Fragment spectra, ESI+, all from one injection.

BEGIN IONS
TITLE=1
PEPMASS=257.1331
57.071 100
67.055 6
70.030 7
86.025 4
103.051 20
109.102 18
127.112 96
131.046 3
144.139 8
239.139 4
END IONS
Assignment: Fragments with one fitting formula: 144.139 C8H18NO+, 127.112 C8H15O+, 109.102 C8H13+, 103.051 C3H7N2O2+. RT = 10.9 min

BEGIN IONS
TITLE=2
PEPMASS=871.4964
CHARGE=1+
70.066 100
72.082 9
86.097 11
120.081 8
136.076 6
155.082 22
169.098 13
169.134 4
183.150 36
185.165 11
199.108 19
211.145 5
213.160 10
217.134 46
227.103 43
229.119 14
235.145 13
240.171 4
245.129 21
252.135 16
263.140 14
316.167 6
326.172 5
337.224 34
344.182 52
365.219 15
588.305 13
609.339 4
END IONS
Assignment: C43H67N8O11+; most likely C43H66N8O11 as [M+H]+. No structure assigned. RT = 10.5 min

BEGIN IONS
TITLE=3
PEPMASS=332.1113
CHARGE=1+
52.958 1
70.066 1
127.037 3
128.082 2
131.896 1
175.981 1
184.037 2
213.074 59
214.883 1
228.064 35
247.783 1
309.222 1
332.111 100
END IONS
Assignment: C15H19NNaO6+; most likely C15H19NO6 as [M+Na]+. No structure assigned. RT = 10.3 min

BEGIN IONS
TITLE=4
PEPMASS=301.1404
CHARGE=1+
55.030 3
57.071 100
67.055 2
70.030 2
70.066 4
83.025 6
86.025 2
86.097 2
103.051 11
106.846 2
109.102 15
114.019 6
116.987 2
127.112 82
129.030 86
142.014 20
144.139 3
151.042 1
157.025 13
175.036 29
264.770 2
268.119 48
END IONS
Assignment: Tentative composition C13H21N2O6+. RT = 10.5 min

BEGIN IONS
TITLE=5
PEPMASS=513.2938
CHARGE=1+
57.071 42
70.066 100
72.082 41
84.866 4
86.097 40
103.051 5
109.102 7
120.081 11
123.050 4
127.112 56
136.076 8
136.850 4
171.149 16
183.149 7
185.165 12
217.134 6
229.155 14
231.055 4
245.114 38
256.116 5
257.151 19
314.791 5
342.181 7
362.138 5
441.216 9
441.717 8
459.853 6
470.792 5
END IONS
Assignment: Fragments with one fitting formula: 171.149 C9H19N2O+, 136.076 C8H10NO+, 127.112 C8H15O+, 120.081 C8H10N+, 86.097 C5H12N+. RT = 10.9 min

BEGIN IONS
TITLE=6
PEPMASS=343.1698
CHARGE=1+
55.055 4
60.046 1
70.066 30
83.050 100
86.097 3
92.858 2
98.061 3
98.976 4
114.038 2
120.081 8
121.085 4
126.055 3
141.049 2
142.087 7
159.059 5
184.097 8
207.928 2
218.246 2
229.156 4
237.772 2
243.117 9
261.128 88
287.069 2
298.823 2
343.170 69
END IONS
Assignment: Tentative composition C16H27N2O4S+. RT = 10.5 min

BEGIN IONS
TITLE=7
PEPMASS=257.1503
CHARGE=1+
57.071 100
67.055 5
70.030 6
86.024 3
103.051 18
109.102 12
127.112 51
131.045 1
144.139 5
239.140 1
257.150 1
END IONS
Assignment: C12H21N2O4+; most likely C12H20N2O4 as [M+H]+. No structure assigned. Class: Carboxylic acids and derivatives. RT = 10.7 min.
Candidates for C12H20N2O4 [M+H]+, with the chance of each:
  13% CCCCCCCC(=O)NC1CC(=O)N(O)C1=O (in silico)
  87% none of these

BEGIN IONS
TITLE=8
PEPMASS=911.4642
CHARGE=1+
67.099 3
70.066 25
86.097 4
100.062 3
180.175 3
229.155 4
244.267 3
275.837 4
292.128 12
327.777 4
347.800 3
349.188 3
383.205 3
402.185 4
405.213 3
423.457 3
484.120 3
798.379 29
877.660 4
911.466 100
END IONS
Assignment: C46H64N8NaO10+; most likely C46H64N8O10 as [M+Na]+. No structure assigned. Class: Carboxylic acids and derivatives. Another ion of the same compound would help confirm this. RT = 10.8 min

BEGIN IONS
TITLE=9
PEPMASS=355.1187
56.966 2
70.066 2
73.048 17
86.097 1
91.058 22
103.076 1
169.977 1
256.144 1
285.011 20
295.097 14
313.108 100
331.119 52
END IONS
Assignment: Losses from the precursor: C2H2O to 313.108, C2H4O2 to 295.097. Tentative composition C20H19O6+. RT = 10.8 min

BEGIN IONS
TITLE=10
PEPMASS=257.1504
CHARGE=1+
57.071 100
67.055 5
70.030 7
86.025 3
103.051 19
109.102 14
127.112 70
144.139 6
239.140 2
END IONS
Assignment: C12H21N2O4+; most likely C12H20N2O4 as [M+H]+. No structure assigned. Class: Carboxylic acids and derivatives. RT = 10.3 min.
Candidates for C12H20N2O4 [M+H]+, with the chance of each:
  13% CCCCCCCC(=O)NC1CC(=O)N(O)C1=O (in silico)
  87% none of these

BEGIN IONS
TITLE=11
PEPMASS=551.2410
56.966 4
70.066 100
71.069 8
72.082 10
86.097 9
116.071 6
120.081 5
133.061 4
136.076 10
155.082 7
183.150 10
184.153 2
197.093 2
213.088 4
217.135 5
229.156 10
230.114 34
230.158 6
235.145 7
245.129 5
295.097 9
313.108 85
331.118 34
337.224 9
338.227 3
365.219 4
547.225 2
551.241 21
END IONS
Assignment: Fragments with one fitting formula: 155.082 C7H11N2O2+, 136.076 C8H10NO+, 120.081 C8H10N+, 116.071 C5H10NO2+, 86.097 C5H12N+. RT = 10.9 min

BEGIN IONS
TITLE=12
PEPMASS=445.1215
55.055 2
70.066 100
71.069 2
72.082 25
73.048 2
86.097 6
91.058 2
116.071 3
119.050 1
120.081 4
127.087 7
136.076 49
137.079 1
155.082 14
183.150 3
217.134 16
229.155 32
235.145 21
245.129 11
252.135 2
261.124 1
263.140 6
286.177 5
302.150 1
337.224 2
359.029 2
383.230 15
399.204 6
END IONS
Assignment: Fragments with one fitting formula: 155.082 C7H11N2O2+, 136.076 C8H10NO+, 127.087 C6H11N2O+, 86.097 C5H12N+. RT = 10.5 min

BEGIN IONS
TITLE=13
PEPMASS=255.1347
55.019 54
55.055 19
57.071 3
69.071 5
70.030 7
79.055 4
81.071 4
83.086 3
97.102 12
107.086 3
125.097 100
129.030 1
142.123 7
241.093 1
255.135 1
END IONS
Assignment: C12H19N2O4+; most likely C12H18N2O4 as [M+H]+. No structure assigned. RT = 10.5 min

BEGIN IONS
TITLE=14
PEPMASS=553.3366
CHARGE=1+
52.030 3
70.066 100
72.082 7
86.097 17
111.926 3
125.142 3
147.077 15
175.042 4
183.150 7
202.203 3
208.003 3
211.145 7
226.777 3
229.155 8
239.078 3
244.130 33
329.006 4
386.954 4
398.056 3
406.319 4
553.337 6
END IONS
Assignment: Tentatively CC(C)CC(N)C(=O)N1CCCC1C(=O)NC(C(=O)N1CCCC1C(=O)NC(CCC(N)=O)C(=O)O)C(C)C or a related isomer (C26H44N6O7, [M+H]+). RT = 10.9 min.
Candidates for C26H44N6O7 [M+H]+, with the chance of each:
  32% CC(C)CC(N)C(=O)N1CCCC1C(=O)NC(C(=O)N1CCCC1C(=O)NC(CCC(N)=O)C(=O)O)C(C)C
  68% none of these

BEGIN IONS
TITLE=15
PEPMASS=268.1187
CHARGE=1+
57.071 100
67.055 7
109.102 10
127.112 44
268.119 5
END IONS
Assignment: Tentative composition C13H18NO5+. RT = 10.8 min

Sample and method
Organism: Pseudomonas fluorescens
MS platform: Q Exactive
Study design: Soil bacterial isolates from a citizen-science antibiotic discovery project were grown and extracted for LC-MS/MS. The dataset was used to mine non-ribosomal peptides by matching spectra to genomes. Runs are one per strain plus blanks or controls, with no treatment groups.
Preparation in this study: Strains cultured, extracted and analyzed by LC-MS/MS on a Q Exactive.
Strain: FW300-N2E3
Study: Tiny Earth JGI strains Batch 1
Keywords: Tiny Earth, JGI, Antibiotic Discovery
